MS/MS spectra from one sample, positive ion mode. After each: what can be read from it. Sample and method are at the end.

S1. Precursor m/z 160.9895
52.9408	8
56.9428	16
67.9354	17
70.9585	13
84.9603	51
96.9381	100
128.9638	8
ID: Reads as inorganic or metal-containing ion.

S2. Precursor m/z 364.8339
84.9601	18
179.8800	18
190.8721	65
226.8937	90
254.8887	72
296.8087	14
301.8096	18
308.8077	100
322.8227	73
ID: Reads as inorganic or metal-containing ion.

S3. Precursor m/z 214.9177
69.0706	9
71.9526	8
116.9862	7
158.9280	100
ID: Reads as inorganic or metal-containing ion.

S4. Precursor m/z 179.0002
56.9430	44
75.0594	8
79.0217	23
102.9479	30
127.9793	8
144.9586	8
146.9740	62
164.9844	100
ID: Reads as inorganic or metal-containing ion.

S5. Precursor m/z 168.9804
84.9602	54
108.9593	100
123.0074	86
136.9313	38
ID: Reads as inorganic or metal-containing ion.

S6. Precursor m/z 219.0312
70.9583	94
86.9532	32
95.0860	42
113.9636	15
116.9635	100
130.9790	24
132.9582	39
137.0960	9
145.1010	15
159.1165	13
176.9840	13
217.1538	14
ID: Reads as inorganic or metal-containing ion.

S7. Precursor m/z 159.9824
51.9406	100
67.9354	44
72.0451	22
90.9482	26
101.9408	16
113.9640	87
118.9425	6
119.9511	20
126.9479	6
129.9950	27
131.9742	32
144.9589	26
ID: Reads as inorganic or metal-containing ion.

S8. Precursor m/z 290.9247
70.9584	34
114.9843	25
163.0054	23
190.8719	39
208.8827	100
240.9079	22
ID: Reads as inorganic or metal-containing ion.

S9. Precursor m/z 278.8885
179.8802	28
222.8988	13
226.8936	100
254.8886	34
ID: Reads as inorganic or metal-containing ion.

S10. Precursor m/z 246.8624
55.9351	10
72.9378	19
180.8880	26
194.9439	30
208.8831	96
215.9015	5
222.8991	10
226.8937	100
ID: Reads as inorganic or metal-containing ion.

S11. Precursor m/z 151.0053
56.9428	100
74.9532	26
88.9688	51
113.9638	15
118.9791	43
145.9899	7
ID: Reads as inorganic or metal-containing ion.

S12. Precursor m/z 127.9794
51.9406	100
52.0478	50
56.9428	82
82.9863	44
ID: Reads as inorganic or metal-containing ion.

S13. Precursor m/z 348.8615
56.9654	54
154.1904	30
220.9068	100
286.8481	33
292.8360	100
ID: Reads as inorganic or metal-containing ion.

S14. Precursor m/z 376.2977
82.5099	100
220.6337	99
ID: Composition C22H43KNO+; not identified further. This ion alone may not settle the call. Some main peaks are unassigned, so the spectrum may be mixed.

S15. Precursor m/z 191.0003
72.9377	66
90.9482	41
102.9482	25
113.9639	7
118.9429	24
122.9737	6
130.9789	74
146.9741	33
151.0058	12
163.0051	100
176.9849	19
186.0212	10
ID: Reads as inorganic or metal-containing ion.

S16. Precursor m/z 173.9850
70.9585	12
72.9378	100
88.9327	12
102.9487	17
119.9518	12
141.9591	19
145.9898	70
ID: Reads as inorganic or metal-containing ion.
